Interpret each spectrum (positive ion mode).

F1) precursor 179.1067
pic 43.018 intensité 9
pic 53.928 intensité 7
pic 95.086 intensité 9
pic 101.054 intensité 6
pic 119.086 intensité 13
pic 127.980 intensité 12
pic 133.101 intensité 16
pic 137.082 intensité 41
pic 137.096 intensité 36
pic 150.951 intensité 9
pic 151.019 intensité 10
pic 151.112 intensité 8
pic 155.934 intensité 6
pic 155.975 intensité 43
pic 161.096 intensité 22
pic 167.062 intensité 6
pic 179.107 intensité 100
The ion is C11H15O2+. Eluted at 0.7 min.

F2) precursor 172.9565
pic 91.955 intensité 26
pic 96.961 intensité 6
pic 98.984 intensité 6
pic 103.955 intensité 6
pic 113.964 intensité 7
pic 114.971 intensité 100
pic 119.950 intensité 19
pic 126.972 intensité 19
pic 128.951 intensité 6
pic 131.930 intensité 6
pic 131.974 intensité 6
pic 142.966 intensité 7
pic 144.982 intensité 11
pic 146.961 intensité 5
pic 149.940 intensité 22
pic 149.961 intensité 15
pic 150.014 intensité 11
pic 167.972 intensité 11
Likely inorganic or metal-containing ion. Eluted at 0.8 min.

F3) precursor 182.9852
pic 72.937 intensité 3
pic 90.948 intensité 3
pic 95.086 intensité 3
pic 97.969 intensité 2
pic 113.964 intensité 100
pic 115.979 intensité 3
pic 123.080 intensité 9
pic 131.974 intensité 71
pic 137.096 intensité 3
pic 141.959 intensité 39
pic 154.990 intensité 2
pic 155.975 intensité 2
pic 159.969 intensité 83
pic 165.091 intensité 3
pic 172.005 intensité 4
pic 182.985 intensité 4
Likely inorganic or metal-containing ion. Eluted at 0.8 min.

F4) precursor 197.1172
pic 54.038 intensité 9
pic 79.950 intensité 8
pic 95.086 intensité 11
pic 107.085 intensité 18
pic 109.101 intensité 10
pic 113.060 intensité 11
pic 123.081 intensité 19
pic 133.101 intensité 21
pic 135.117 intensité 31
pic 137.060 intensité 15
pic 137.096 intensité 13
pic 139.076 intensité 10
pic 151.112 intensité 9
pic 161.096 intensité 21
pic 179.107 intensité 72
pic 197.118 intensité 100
Tentatively Loliolide, CC1(C)CC(O)CC2(C)OC(=O)C=C12 (C11H16O3, [M+H]+). Class: Benzofurans. Eluted at 0.8 min.
Ranked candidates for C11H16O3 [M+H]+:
  62% Loliolide, CC1(C)CC(O)CC2(C)OC(=O)C=C12
  38% other
Annotated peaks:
  197.118: C11H17O3+ (precursor)
  179.107: C11H15O2+ (loss of H2O)
  161.096: C11H13O+ (loss of 2 H2O)
  151.112: C10H15O+ (loss of CH2O2)
  139.076: C8H11O2+ (loss of C3H6O)
  137.096: C9H13O+ (loss of C2H4O2)
  137.060: C8H9O2+ (loss of C3H8O)
  135.117: C10H15+ (loss of CH2O3)
  133.101: C10H13+ (loss of CH2O2 + H2O)
  113.060: C6H9O2+ (loss of C5H8O)
  109.101: C8H13+ (loss of C3H4O3)
  107.085: C8H11+ (loss of C3H6O3)
  95.086: C7H11+

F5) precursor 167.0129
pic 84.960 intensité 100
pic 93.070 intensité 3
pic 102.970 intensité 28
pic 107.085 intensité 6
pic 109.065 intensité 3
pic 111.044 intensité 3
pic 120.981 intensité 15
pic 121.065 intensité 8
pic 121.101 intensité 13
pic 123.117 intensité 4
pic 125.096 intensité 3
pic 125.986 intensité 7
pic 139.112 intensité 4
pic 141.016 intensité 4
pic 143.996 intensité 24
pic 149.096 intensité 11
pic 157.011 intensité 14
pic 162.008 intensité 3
Likely inorganic or metal-containing ion. Eluted at 0.7 min.

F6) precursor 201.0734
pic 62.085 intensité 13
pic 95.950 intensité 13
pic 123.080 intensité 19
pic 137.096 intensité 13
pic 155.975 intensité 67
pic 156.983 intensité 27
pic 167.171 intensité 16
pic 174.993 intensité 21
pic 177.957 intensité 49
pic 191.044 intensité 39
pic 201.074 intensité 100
Not annotated. Eluted at 0.7 min.

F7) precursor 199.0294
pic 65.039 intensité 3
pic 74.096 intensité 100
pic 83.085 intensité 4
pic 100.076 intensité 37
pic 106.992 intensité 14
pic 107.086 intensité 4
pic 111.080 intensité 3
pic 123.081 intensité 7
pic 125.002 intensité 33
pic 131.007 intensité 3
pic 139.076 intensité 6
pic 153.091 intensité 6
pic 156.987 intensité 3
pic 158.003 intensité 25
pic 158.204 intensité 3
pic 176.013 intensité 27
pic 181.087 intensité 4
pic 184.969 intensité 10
Not annotated. Eluted at 0.7 min.

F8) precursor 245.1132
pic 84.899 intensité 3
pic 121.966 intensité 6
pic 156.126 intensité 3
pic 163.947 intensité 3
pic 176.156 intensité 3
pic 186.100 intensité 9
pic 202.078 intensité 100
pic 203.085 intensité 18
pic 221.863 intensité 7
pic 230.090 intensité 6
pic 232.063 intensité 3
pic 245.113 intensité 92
The ion is C10H17N2O5+. Another ion of the same compound would help confirm this. Much of the strong signal is not assigned to this ion. Eluted at 0.8 min.

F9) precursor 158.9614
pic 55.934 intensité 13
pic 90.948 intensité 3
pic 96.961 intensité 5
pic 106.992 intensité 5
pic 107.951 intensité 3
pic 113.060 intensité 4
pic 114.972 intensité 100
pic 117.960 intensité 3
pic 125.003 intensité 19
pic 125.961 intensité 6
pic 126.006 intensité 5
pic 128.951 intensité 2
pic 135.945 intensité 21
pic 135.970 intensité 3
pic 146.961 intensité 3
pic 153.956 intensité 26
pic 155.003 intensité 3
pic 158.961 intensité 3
Likely inorganic or metal-containing ion. Eluted at 0.8 min.

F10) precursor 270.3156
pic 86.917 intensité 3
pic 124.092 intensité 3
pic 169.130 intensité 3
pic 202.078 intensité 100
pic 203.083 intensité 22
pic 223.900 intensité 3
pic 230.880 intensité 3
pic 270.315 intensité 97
Best ion formula, uncertain: C18H40N+. A better scan would help confirm this. Much of the strong signal is not assigned to this ion. Eluted at 0.8 min.

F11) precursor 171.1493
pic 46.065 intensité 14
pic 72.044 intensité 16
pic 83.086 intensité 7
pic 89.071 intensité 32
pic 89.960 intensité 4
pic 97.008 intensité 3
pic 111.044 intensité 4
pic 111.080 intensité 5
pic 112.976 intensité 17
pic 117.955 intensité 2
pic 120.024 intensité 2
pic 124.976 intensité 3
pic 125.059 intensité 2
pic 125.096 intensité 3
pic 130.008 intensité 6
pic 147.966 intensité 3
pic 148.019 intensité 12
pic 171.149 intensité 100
Likely formula C9H18N2O ([M+H]+, ion C9H19N2O+). Eluted at 0.8 min.
Annotated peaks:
  171.149: C9H19N2O+ (precursor)
  125.096: C8H13O+ (loss of CH6N2)
  111.080: C7H11O+ (loss of C2H8N2)
  89.071: C3H9N2O+ (loss of C6H10)
  83.086: C6H11+ (loss of C3H8N2O)
  72.044: C3H6NO+ (loss of C6H13N)
  46.065: C2H8N+

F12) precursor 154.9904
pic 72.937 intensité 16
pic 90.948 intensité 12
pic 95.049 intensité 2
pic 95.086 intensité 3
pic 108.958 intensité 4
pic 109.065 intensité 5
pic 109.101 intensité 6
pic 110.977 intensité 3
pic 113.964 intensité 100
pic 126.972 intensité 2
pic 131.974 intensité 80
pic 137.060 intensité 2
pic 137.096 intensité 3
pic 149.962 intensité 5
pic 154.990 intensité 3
Likely inorganic or metal-containing ion. Eluted at 0.8 min.

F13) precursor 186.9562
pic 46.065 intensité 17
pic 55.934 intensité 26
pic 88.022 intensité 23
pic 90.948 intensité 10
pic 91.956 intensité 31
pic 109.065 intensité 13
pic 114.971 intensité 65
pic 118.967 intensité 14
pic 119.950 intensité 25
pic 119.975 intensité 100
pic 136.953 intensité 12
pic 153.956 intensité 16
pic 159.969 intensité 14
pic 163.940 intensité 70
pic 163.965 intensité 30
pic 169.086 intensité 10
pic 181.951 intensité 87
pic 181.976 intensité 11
Likely inorganic or metal-containing ion. Eluted at 0.8 min.

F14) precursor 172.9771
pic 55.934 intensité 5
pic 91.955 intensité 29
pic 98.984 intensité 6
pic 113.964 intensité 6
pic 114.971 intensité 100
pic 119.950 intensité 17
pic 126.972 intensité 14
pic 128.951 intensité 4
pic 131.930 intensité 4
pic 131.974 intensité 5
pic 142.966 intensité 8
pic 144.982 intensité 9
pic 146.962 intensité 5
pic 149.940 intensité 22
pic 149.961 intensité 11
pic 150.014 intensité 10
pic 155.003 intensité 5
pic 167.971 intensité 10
Likely inorganic or metal-containing ion. Eluted at 0.8 min.

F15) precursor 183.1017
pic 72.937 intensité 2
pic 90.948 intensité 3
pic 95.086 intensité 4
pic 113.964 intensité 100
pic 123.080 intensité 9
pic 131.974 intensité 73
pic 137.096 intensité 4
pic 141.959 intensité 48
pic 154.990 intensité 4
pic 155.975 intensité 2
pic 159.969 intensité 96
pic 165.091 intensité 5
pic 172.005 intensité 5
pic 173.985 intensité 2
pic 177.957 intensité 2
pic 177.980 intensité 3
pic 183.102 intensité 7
The ion is C10H15O3+. A better scan would help confirm this. Much of the strong signal is not assigned to this ion. Eluted at 0.7 min.

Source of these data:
Listed for the study as a whole: Synechococcus, environmental samples
Acquired on: Orbitrap Exploris 480
Sample metadata: method: Pos mode, MS2, Orbitrap Exploris 480, C18; material: DOM extract with high algal extract (45 ug)
Study: DOM Interlab Ring Trial LCMS - Lab 26
Tags: LCMS, DOM, Algal, Interlab
MassIVE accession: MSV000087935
